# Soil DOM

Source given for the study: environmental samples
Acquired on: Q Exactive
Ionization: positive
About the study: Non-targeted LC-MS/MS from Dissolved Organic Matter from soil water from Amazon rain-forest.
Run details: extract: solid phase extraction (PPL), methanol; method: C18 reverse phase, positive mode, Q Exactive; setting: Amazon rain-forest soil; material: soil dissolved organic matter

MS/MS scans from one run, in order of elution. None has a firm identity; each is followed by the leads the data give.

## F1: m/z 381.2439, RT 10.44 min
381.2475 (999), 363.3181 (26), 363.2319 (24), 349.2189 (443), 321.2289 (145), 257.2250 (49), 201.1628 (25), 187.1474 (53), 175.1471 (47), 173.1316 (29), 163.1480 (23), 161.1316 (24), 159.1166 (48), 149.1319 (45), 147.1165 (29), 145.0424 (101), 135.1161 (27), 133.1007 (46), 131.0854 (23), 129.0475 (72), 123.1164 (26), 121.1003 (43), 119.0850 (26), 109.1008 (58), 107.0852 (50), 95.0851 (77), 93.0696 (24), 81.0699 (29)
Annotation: Low-mass fragments fit 173.1316 C13H17+, 163.1480 C12H19+, 161.1316 C12H17+, 159.1166 C12H15+, 149.1319 C11H17+, 147.1165 C11H15+, 135.1161 C10H15+, 133.1007 C10H13+, 131.0854 C10H11+, 123.1164 C9H15+, 121.1003 C9H13+, 119.0850 C9H11+, 109.1008 C8H13+, 107.0852 C8H11+, 95.0851 C7H11+, 93.0696 C7H9+, 81.0699 C6H9+.

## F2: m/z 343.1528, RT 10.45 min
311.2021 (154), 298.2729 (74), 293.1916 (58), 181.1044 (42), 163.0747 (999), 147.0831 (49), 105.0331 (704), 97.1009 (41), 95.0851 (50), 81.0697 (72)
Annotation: Low-mass fragments fit 95.0851 C7H11+, 81.0697 C6H9+.

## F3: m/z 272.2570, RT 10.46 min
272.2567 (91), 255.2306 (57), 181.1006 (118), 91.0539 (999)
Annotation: No confident match or formula.

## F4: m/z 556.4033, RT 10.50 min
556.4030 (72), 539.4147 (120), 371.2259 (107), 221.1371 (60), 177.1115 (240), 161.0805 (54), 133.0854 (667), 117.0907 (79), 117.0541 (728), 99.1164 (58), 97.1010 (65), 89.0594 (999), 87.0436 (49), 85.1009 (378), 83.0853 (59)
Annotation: Low-mass fragments fit 161.0805 C7H13O4+, 133.0854 C6H13O3+, 117.0907 C6H13O2+, 117.0541 C5H9O3+, 99.1164 C7H15+, 97.1010 C7H13+, 89.0594 C4H9O2+, 85.1009 C6H13+, 83.0853 C6H11+. Commonly read as 133.0854 (polyethylene glycol unit), 89.0594 (polyethylene glycol unit), though other structures fit.

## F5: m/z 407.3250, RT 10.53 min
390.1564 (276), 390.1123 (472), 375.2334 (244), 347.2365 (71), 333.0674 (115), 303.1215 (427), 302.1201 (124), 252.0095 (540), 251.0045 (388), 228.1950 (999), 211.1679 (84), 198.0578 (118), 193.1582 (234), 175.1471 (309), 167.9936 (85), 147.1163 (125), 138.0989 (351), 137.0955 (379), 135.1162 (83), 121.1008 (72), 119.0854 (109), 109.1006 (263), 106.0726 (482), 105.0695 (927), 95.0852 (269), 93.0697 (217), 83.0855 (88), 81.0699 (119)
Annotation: Low-mass fragments fit 147.1163 C11H15+, 137.0955 C9H13O+, 135.1162 C10H15+, 121.1008 C9H13+, 119.0854 C9H11+, 109.1006 C8H13+, 105.0695 C8H9+, 95.0852 C7H11+, 93.0697 C7H9+, 83.0855 C6H11+, 81.0699 C6H9+.

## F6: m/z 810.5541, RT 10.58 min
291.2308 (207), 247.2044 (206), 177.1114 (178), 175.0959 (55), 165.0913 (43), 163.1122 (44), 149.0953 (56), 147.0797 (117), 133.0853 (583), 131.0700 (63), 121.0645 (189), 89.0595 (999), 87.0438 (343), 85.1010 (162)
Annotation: Low-mass fragments fit 149.0953 C10H13O+, 133.0853 C6H13O3+, 131.0700 C6H11O3+, 121.0645 C8H9O+, 89.0595 C4H9O2+, 87.0438 C4H7O2+, 85.1010 C6H13+. Commonly read as 133.0853 (polyethylene glycol unit), 89.0595 (polyethylene glycol unit), though other structures fit.

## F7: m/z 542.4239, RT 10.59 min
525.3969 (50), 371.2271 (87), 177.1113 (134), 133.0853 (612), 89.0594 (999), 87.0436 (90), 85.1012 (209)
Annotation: Low-mass fragments fit 133.0853 C6H13O3+, 89.0594 C4H9O2+, 87.0436 C4H7O2+, 85.1012 C6H13+. Commonly read as 133.0853 (polyethylene glycol unit), 89.0594 (polyethylene glycol unit), though other structures fit.

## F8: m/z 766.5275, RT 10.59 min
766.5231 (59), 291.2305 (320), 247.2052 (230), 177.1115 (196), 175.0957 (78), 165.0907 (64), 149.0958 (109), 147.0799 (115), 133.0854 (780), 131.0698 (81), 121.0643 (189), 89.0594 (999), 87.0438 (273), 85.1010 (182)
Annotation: Low-mass fragments fit 165.0907 C10H13O2+, 149.0958 C10H13O+, 133.0854 C6H13O3+, 131.0698 C6H11O3+, 121.0643 C8H9O+, 89.0594 C4H9O2+, 87.0438 C4H7O2+, 85.1010 C6H13+. Commonly read as 133.0854 (polyethylene glycol unit), 89.0594 (polyethylene glycol unit), though other structures fit.

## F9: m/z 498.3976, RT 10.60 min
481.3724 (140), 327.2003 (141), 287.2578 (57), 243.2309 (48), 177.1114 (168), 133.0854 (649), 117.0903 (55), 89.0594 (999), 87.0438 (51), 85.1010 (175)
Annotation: Low-mass fragments fit 133.0854 C6H13O3+, 117.0903 C6H13O2+, 89.0594 C4H9O2+, 87.0438 C4H7O2+, 85.1010 C6H13+. Commonly read as 133.0854 (polyethylene glycol unit), 89.0594 (polyethylene glycol unit), though other structures fit.

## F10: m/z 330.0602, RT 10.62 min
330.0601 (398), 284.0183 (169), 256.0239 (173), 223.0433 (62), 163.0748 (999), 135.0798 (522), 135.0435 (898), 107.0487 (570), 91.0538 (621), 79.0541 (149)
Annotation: Low-mass fragments fit 107.0487 C7H7O+, 91.0538 C7H7+, 79.0541 C6H7+. Commonly read as 91.0538 (benzyl or tropylium), though other structures fit.

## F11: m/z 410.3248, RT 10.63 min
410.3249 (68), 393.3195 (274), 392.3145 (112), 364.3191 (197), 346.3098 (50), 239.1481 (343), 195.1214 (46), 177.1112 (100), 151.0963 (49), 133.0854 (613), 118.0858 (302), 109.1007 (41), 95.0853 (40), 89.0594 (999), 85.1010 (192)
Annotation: Low-mass fragments fit 133.0854 C6H13O3+, 118.0858 C5H12NO2+, 89.0594 C4H9O2+, 85.1010 C6H13+. Commonly read as 133.0854 (polyethylene glycol unit), 89.0594 (polyethylene glycol unit), though other structures fit.

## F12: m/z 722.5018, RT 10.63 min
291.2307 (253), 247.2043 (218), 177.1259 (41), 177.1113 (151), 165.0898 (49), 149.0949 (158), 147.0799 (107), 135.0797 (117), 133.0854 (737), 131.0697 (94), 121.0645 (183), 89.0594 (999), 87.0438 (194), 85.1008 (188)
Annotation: Low-mass fragments fit 135.0797 C9H11O+, 133.0854 C6H13O3+, 131.0697 C6H11O3+, 121.0645 C8H9O+, 89.0594 C4H9O2+, 87.0438 C4H7O2+, 85.1008 C6H13+. Commonly read as 133.0854 (polyethylene glycol unit), 89.0594 (polyethylene glycol unit), though other structures fit.

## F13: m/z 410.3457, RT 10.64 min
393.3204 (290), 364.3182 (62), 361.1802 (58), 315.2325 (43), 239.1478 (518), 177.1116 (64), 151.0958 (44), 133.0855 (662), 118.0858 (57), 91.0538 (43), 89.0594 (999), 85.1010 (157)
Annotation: Low-mass fragments fit 133.0855 C6H13O3+, 118.0858 C5H12NO2+, 89.0594 C4H9O2+, 85.1010 C6H13+. Commonly read as 133.0855 (polyethylene glycol unit), 89.0594 (polyethylene glycol unit), though other structures fit.

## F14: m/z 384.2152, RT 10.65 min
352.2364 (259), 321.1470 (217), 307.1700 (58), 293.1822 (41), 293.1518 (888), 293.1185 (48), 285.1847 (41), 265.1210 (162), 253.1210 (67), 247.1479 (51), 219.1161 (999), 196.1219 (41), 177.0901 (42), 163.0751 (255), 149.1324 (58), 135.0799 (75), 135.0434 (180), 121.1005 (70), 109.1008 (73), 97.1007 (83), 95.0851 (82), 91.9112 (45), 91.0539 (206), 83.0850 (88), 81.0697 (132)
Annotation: Low-mass fragments fit 135.0799 C9H11O+, 121.1005 C9H13+, 109.1008 C8H13+, 97.1007 C7H13+, 95.0851 C7H11+, 91.0539 C7H7+, 83.0850 C6H11+, 81.0697 C6H9+. Commonly read as 91.0539 (benzyl or tropylium), though other structures fit.

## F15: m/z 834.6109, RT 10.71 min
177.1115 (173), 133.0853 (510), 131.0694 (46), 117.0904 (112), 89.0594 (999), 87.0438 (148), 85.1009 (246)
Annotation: Low-mass fragments fit 133.0853 C6H13O3+, 117.0904 C6H13O2+, 89.0594 C4H9O2+, 87.0438 C4H7O2+, 85.1009 C6H13+. Commonly read as 133.0853 (polyethylene glycol unit), 89.0594 (polyethylene glycol unit), though other structures fit.

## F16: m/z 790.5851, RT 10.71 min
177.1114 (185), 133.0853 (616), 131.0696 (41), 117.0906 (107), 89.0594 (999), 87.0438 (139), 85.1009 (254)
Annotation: Low-mass fragments fit 133.0853 C6H13O3+, 117.0906 C6H13O2+, 89.0594 C4H9O2+, 87.0438 C4H7O2+, 85.1009 C6H13+. Commonly read as 133.0853 (polyethylene glycol unit), 89.0594 (polyethylene glycol unit), though other structures fit.

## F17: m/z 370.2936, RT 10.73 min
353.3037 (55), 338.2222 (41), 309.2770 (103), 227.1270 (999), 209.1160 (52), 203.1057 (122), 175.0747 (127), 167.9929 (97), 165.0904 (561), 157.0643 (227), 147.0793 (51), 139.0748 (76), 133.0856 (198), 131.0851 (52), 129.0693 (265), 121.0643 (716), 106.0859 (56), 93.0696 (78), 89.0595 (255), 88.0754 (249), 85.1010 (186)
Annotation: Low-mass fragments fit 165.0904 C10H13O2+, 139.0748 C8H11O2+, 133.0856 C6H13O3+, 131.0851 C10H11+, 129.0693 C10H9+, 121.0643 C8H9O+, 106.0859 C4H12NO2+, 93.0696 C7H9+, 89.0595 C4H9O2+, 88.0754 C4H10NO+, 85.1010 C6H13+. Commonly read as 133.0856 (polyethylene glycol unit), 89.0595 (polyethylene glycol unit), though other structures fit.

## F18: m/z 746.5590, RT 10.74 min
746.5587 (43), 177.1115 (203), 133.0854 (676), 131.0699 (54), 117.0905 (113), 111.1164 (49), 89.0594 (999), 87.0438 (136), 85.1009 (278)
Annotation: Low-mass fragments fit 133.0854 C6H13O3+, 131.0699 C6H11O3+, 117.0905 C6H13O2+, 89.0594 C4H9O2+, 87.0438 C4H7O2+, 85.1009 C6H13+. Commonly read as 133.0854 (polyethylene glycol unit), 89.0594 (polyethylene glycol unit), though other structures fit.

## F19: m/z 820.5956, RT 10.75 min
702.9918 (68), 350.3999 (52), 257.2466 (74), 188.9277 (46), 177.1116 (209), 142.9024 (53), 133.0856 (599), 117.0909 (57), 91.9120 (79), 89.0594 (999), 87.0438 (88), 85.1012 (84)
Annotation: Low-mass fragments fit 133.0856 C6H13O3+, 117.0909 C6H13O2+, 89.0594 C4H9O2+, 87.0438 C4H7O2+, 85.1012 C6H13+. Commonly read as 133.0856 (polyethylene glycol unit), 89.0594 (polyethylene glycol unit), though other structures fit.
